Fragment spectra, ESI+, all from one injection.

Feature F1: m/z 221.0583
186.090 100
221.058 67 precursor
185.082 49 C10H9N4+
108.068 31
187.091 11
107.060 8 C6H7N2+
169.064 6
159.077 6
170.070 6 C10H8N3+
109.071 3
ID: C10H10ClN4+; most likely C10H9ClN4 as [M+H]+. No structure assigned. A better scan would help confirm this. Eluted at 1.0 min.
Ranked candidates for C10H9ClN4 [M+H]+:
- 0.26 4-N-(6-chloropyridazin-3-yl)benzene-1,4-diamine, Nc1ccc(Nc2ccc(Cl)nn2)cc1
- 0.04 4-N-(5-chloropyrimidin-2-yl)benzene-1,4-diamine, Nc1ccc(Nc2ncc(Cl)cn2)cc1
- 0.03 Nc1ccc(Nc2nccc(Cl)n2)cc1 (in silico)
- 0.67 none of these

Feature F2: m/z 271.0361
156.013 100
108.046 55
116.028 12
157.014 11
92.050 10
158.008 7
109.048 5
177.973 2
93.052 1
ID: Tentative formulas, best first: C10H11N2O5S+ 0.14. Eluted at 2.4 min.

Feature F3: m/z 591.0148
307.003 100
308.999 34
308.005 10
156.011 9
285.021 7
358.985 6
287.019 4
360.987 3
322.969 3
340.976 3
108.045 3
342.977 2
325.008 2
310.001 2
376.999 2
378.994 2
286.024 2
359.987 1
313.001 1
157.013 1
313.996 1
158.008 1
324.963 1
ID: Ion formula C20H18Cl2N8NaO4S2+; adduct and structure open. Eluted at 2.7 min.

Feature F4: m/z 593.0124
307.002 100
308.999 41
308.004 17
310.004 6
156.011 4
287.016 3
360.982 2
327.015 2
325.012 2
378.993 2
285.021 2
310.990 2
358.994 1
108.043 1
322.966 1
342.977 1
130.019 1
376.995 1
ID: Best ion formula, uncertain: C20H18Cl2N8NaO4S2+. The selected precursor is its M+2 isotope peak. Eluted at 2.7 min.

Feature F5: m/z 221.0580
186.088 100
221.058 52 precursor
185.083 33 C10H9N4+
108.069 28
156.013 15
187.092 13
185.971 12
169.062 11
167.965 11
189.002 7
203.985 6
180.000 5
108.042 5
ID: C10H10ClN4+; most likely C10H9ClN4 as [M+H]+. No structure assigned. Eluted at 2.7 min.
Ranked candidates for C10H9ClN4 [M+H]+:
- 0.08 4-N-(6-chloropyridazin-3-yl)benzene-1,4-diamine, Nc1ccc(Nc2ccc(Cl)nn2)cc1
- 0.07 Nc1ccc(Nc2nccc(Cl)n2)cc1 (in silico)
- 0.85 none of these

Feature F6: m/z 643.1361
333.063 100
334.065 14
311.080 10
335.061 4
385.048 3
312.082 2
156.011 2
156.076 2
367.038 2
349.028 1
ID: Best ion formula, uncertain: C24H28N8NaO8S2+. Eluted at 3.4 min.

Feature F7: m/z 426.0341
156.011 100 C6H6NO2S+
311.015 40
108.044 17 C6H6NO+
157.014 12
247.052 12 C12H11N2O2S+
156.080 9 C11H10N+
312.022 8
183.090 8
313.010 8
248.058 7
426.040 7 precursor
367.039 5
385.048 4
ID: C15H16N5O4S3+; most likely C15H15N5O4S3 as [M+H]+. No structure assigned. Eluted at 3.5 min.
Ranked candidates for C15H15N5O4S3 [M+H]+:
- 0.23 Cc1nnc(NS(=O)(=O)c2ccc(NS(=O)(=O)c3ccc(N)cc3)cc2)s1 (in silico)
- 0.77 none of these

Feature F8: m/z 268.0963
268.097 100 precursor
212.107 23 C14H14NO+
184.111 14 C13H14N+
208.499 3
ID: Ion formula C16H14NO3+; adduct and structure open. Class: Coumarins and derivatives. Eluted at 4.5 min.
Ranked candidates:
- 0.30 Coumarin 343, O=C(O)c1cc2cc3c4c(c2oc1=O)CCCN4CCC3 as [M+H-H2O]+
- 0.08 Cc1cc(=O)oc2c1c(=O)n1c3c(cccc23)CCC1 as [M+H]+
- 0.62 none of these

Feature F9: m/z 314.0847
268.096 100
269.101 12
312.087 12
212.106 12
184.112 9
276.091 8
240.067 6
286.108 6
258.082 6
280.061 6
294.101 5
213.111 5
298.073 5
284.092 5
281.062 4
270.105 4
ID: Tentative formulas, best first: C17H16NO3S+ 0.40. Eluted at 4.6 min.

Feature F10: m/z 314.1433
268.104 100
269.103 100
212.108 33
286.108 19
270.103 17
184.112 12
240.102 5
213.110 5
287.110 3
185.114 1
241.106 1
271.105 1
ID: Likely calcium adduct ion: CaC17H24NO2+. Eluted at 5.0 min.

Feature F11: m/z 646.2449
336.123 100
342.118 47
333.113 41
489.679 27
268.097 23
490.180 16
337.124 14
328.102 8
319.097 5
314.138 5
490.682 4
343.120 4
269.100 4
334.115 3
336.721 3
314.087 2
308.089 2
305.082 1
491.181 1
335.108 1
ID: Tentative formulas, best first: C39H36NO8+ 0.13. Eluted at 5.0 min.

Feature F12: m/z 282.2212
282.221 100 precursor
134.096 27 C9H12N+
211.135 9
135.097 6
210.128 5 C15H16N+
212.139 3
233.898 2
ID: [M+H]+ of C20H27N; best candidate, uncertain: N-phenyl-4-(2,4,4-trimethylpentan-2-yl)aniline, CC(C)(C)CC(C)(C)c1ccc(Nc2ccccc2)cc1. Class: Benzene and substituted derivatives. Eluted at 7.6 min.
Ranked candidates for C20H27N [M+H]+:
- 0.57 N-phenyl-4-(2,4,4-trimethylpentan-2-yl)aniline, CC(C)(C)CC(C)(C)c1ccc(Nc2ccccc2)cc1
- 0.10 DBDPA, CC(C)(C)c1ccc(Nc2ccc(C(C)(C)C)cc2)cc1
- 0.06 4-(2-methylheptan-2-yl)-N-phenylaniline, CCCCCC(C)(C)c1ccc(Nc2ccccc2)cc1
- 0.27 none of these

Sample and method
Study design: Soil samples, solvent and system blanks, and retention time standard mixes supporting a 3D LC-MS imaging study of tomato and pepper plants. The runs are support data with no treatment comparison.
Run type: standard
Material: retention time standard mix
Data set: 3D Nightshades Soils, Blanks, Standards
MassIVE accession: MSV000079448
